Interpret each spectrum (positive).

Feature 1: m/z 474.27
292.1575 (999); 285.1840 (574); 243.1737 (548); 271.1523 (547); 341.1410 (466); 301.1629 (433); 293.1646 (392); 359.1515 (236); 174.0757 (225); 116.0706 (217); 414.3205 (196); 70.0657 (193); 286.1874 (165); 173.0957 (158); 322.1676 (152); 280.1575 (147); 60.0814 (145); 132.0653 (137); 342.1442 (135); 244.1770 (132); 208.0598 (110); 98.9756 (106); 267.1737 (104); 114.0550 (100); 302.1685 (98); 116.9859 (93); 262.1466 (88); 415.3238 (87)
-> Low-mass fragments fit 174.0757 C7H12NO4+, 132.0653 C5H10NO3+, 116.0706 C5H10NO2+, 114.0550 C5H8NO2+. No confident formula. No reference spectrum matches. It comes off at 2607 s.

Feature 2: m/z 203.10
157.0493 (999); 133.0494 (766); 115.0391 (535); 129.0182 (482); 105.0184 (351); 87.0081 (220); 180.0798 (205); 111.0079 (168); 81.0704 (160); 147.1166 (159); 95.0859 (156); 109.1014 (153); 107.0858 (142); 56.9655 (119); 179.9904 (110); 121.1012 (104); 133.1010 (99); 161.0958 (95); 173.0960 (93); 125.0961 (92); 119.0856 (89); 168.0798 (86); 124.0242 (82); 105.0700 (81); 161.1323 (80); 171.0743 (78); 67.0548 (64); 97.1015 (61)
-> No confident formula. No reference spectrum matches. It comes off at 2608 s.

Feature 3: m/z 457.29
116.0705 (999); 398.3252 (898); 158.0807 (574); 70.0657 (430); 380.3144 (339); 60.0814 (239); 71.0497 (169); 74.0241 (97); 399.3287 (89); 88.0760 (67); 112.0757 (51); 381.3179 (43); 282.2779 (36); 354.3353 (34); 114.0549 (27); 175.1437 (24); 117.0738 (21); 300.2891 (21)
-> Low-mass fragments fit 158.0807 C7H12NO3+, 116.0705 C5H10NO2+, 112.0757 C6H10NO+, 88.0760 C4H10NO+. No confident formula. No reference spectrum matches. It comes off at 2609 s.

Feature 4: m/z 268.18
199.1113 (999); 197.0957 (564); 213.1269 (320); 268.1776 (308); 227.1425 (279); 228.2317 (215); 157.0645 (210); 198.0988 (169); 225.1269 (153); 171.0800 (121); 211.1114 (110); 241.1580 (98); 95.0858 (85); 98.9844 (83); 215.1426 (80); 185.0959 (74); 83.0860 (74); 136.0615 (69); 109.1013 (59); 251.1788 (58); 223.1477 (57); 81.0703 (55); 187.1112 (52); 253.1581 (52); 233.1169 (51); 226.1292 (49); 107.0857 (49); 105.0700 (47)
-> Low-mass fragments fit 109.1013 C8H13+, 95.0858 C7H11+. No confident formula. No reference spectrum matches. It comes off at 2614 s.

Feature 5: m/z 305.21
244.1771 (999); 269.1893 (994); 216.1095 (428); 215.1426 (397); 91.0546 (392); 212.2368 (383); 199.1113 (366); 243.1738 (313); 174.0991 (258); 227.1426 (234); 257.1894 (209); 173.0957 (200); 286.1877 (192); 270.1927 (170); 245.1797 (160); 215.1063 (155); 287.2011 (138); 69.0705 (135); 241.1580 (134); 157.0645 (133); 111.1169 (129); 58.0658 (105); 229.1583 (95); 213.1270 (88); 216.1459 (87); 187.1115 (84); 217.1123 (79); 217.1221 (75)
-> Low-mass fragments fit 111.1169 C8H15+, 91.0546 C7H7+. No confident formula. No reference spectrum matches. It comes off at 2617 s.

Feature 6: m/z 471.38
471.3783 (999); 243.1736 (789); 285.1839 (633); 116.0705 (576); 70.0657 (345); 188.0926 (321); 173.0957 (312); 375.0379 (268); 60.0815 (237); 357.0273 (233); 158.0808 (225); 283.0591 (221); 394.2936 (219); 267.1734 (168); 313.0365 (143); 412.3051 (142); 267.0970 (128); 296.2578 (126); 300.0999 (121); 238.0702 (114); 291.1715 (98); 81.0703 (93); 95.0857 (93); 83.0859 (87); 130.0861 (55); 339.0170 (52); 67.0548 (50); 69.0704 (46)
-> Low-mass fragments fit 158.0808 C7H12NO3+, 130.0861 C6H12NO2+, 116.0705 C5H10NO2+, 95.0857 C7H11+, 83.0859 C6H11+. No confident formula. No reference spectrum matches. It comes off at 2618 s.

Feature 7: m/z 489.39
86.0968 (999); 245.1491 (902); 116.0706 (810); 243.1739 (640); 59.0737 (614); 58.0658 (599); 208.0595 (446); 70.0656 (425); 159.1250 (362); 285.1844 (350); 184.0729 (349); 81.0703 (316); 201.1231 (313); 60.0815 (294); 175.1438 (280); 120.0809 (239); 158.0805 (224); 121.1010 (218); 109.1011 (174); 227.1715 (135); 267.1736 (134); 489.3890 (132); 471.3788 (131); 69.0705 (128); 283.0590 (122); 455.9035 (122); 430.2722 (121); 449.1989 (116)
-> Low-mass fragments fit 158.0805 C7H12NO3+, 120.0809 C8H10N+, 116.0706 C5H10NO2+, 109.1011 C8H13+, 86.0968 C5H12N+. No confident formula. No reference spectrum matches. It comes off at 2618 s.

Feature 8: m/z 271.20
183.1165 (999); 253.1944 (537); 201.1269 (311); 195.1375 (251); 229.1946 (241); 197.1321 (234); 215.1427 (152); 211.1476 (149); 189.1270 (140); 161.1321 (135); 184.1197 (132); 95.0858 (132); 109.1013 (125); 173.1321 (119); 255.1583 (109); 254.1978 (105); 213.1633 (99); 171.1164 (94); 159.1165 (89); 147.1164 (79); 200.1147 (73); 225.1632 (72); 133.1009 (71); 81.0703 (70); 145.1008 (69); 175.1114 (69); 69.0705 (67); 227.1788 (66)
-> Low-mass fragments fit 109.1013 C8H13+, 95.0858 C7H11+. No confident formula. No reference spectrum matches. It comes off at 2619 s.

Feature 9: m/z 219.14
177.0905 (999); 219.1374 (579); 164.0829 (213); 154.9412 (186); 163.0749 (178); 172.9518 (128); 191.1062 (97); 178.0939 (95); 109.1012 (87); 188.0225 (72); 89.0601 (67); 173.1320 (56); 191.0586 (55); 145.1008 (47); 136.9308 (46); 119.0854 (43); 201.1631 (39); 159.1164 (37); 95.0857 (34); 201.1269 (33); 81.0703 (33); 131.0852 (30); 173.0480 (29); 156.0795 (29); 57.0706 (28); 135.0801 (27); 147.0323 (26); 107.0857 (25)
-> No confident formula. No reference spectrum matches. It comes off at 2621 s.

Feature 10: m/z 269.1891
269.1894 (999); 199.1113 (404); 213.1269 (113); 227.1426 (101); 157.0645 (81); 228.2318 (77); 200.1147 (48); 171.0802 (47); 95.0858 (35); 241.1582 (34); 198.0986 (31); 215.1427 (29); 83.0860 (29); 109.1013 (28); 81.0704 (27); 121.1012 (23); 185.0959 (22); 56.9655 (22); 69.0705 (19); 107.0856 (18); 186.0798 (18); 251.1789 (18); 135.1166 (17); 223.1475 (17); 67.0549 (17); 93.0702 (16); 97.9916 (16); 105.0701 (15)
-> Low-mass fragments fit 109.1013 C8H13+, 95.0858 C7H11+. No confident formula. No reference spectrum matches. It comes off at 2624 s.

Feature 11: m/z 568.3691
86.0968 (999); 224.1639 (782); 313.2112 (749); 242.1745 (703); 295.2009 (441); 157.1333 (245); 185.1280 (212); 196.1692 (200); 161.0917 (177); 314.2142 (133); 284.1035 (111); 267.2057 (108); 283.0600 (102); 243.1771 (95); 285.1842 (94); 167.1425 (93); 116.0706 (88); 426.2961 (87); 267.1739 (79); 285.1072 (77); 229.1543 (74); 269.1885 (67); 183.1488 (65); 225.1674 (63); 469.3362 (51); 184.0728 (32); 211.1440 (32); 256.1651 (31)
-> Low-mass fragments fit 167.1425 C11H19O+, 161.0917 C6H13N2O3+, 157.1333 C8H17N2O+, 116.0706 C5H10NO2+. No confident formula. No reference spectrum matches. It comes off at 2626 s.

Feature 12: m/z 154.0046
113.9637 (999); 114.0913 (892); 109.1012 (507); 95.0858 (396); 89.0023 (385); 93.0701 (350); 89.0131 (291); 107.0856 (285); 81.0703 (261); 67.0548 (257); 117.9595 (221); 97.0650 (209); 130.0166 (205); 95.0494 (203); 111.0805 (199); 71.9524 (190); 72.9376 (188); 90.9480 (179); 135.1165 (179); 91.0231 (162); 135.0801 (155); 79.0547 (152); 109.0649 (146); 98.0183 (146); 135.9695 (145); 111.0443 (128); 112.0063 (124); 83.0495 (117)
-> No confident formula. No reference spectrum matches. It comes off at 2636 s.

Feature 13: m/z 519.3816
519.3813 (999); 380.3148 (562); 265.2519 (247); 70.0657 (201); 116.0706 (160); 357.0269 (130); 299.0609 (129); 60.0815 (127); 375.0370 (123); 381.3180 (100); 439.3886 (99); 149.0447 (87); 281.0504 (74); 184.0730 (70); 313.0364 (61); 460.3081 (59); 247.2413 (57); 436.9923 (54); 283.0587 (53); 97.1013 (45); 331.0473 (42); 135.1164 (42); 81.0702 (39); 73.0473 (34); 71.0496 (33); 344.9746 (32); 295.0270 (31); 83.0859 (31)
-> Low-mass fragments fit 149.0447 C5H9O5+, 135.1164 C10H15+, 116.0706 C5H10NO2+, 97.1013 C7H13+, 83.0859 C6H11+, 81.0702 C6H9+. No confident formula. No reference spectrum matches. It comes off at 2638 s.

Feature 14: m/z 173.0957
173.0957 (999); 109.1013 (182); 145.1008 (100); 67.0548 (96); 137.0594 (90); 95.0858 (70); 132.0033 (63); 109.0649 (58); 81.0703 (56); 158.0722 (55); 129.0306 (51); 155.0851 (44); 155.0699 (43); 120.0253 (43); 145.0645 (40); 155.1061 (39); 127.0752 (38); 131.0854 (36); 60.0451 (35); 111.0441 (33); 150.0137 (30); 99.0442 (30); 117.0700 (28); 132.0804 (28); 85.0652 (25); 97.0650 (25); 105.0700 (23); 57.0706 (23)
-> Low-mass fragments fit 155.0851 C12H11+, 145.1008 C11H13+, 132.0804 C9H10N+, 131.0854 C10H11+, 117.0700 C9H9+, 109.1013 C8H13+, 109.0649 C7H9O+, 105.0700 C8H9+, 97.0650 C6H9O+, 95.0858 C7H11+. No confident formula. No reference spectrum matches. It comes off at 2638 s.

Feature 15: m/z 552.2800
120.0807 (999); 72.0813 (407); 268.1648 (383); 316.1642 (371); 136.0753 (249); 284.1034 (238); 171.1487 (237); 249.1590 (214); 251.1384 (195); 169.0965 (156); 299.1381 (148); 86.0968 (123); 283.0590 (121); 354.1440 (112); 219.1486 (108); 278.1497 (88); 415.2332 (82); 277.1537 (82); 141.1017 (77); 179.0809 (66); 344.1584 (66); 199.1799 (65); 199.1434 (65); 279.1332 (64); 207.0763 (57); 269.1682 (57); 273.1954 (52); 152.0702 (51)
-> Low-mass fragments fit 171.1487 C9H19N2O+, 169.0965 C8H13N2O2+, 152.0702 C8H10NO2+, 141.1017 C7H13N2O+, 136.0753 C8H10NO+, 120.0807 C8H10N+, 86.0968 C5H12N+. No confident formula. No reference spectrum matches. It comes off at 2640 s.

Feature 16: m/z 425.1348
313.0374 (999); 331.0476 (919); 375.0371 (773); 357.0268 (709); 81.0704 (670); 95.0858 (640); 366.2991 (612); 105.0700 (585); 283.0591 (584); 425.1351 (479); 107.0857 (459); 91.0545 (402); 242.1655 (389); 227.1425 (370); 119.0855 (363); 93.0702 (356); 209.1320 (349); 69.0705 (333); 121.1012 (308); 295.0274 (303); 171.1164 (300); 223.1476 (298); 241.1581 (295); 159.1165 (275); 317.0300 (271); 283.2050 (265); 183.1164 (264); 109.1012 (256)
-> Low-mass fragments fit 171.1164 C13H15+, 159.1165 C12H15+, 119.0855 C9H11+, 109.1012 C8H13+, 107.0857 C8H11+, 105.0700 C8H9+, 95.0858 C7H11+, 93.0702 C7H9+, 91.0545 C7H7+. No confident formula. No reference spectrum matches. It comes off at 2642 s.

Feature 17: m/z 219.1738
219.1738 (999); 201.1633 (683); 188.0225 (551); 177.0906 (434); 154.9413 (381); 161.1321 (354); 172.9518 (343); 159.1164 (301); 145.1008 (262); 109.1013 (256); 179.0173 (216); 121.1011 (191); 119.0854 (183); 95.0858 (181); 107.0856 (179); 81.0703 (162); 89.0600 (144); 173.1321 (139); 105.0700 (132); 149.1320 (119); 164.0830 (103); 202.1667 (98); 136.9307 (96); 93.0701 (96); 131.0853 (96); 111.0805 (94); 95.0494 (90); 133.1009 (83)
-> Low-mass fragments fit 173.1321 C13H17+, 161.1321 C12H17+, 159.1164 C12H15+, 149.1320 C11H17+, 145.1008 C11H13+, 133.1009 C10H13+, 131.0853 C10H11+, 119.0854 C9H11+, 111.0805 C7H11O+, 109.1013 C8H13+, 107.0856 C8H11+, 105.0700 C8H9+, 95.0858 C7H11+, 95.0494 C6H7O+, 93.0701 C7H9+. No confident formula. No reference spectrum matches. It comes off at 2645 s.

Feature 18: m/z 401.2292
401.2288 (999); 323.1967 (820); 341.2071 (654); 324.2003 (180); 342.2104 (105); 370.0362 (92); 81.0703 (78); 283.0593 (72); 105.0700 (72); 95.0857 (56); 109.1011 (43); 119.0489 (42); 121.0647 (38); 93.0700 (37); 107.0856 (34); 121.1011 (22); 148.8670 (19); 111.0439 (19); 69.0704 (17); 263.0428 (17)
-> Low-mass fragments fit 109.1011 C8H13+, 105.0700 C8H9+, 95.0857 C7H11+. No confident formula. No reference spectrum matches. It comes off at 2647 s.

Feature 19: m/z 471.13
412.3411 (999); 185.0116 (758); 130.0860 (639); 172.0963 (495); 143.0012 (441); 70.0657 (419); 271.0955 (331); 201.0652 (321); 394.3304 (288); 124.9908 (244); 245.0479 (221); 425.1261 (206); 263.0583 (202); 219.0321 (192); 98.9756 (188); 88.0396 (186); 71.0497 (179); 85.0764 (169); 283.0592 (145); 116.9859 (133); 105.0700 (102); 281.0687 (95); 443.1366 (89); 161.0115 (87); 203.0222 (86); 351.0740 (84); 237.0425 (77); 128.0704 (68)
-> Low-mass fragments fit 172.0963 C8H14NO3+, 130.0860 C6H12NO2+, 128.0704 C6H10NO2+, 105.0700 C8H9+, 88.0396 C3H6NO2+, 85.0764 C4H9N2+. No confident formula. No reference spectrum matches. It comes off at 2651 s.

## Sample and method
Source: Aspergillus wentii
Mass spectrometer: Q Exactive
Project: FAC-MS A terreus
